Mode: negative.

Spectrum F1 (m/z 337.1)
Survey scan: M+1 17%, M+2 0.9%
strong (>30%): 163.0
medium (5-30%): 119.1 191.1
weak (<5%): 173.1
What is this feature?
The ion is C16H17O8-. A better scan would help confirm this. Elutes at 1113 s. Energy setting: 35.

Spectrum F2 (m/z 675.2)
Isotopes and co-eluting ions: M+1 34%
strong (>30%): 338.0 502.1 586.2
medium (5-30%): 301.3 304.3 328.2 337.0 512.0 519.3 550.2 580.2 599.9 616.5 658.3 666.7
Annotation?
Tentatively O=C(C=Cc1ccc(O)cc1)OC1CC(O)(C(=O)O)CC(O)C1O or a related isomer (C16H18O8, [2M-H]-). Another ion of the same compound would help confirm this. (p = 0.58). Elutes at 1112 s. Energy setting: 35.

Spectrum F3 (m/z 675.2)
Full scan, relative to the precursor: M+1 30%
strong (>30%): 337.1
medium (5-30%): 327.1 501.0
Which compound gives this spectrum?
Tentatively O=C(C=Cc1ccc(O)cc1)OC1CC(O)(C(=O)O)CC(O)C1O or a related isomer (C16H18O8, [2M-H]-). Another ion of the same compound would help confirm this. (p = 0.59). Elutes at 1113 s. Energy setting: 35.

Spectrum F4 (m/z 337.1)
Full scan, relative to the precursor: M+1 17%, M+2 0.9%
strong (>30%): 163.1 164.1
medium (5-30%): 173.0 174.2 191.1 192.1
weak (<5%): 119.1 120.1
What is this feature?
The ion is C16H17O8-. A better scan would help confirm this. Elutes at 1113 s. Energy setting: 35.

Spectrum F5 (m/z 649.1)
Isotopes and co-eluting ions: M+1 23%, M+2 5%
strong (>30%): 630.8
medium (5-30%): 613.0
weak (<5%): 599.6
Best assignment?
Likely inorganic or metal-containing ion. (p = 0.65). Elutes at 1110 s. Energy setting: 35.

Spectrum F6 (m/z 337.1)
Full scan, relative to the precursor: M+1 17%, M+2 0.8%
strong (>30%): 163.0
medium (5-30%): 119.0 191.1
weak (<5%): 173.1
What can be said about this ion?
The ion is C16H17O8-. A better scan would help confirm this. Elutes at 1114 s. Energy setting: 35.

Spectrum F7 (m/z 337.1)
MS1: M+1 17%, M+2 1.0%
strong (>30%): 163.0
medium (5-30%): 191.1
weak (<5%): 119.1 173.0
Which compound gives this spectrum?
The ion is C16H17O8-. A better scan would help confirm this. Elutes at 1111 s. Energy setting: 35.

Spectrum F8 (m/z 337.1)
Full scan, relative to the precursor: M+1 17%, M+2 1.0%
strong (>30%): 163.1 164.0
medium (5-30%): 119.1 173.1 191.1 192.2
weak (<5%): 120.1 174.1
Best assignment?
The ion is C16H17O8-. A better scan would help confirm this. Elutes at 1111 s. Energy setting: 35.

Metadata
Listed for the study as a whole: Jatropha curcas, blank sample
Mass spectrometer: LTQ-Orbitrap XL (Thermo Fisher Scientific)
Sample metadata: organism: Jatropha curcas; isolate: KDRI2022_SE15_JC0004; tissue: fruit; dev stage: stage 4
Data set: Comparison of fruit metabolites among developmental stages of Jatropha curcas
